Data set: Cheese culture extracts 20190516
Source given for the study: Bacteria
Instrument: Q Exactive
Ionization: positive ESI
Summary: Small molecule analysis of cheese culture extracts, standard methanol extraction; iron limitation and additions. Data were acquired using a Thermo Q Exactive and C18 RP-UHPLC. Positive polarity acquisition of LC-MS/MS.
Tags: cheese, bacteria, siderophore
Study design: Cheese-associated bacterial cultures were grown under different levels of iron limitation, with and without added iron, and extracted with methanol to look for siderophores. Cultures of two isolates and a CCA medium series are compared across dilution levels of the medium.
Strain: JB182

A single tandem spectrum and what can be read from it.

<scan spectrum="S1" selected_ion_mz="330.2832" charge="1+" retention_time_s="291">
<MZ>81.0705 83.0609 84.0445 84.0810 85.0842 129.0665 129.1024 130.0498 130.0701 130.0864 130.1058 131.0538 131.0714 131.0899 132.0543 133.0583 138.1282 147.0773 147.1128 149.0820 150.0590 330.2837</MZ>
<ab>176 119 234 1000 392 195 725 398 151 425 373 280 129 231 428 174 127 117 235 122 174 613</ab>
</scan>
Small ions: 130.0864 C6H12NO2+, 130.0498 C5H8NO3+, 129.1024 C6H13N2O+, 129.0665 C5H9N2O2+, 84.0810 C5H10N+, 84.0445 C4H6NO+, 83.0609 C4H7N2+, 81.0705 C6H9+. Possible markers: 84.0810 (lysine or pipecolate immonium), 84.0445 (glutamate or glutamine fragment).
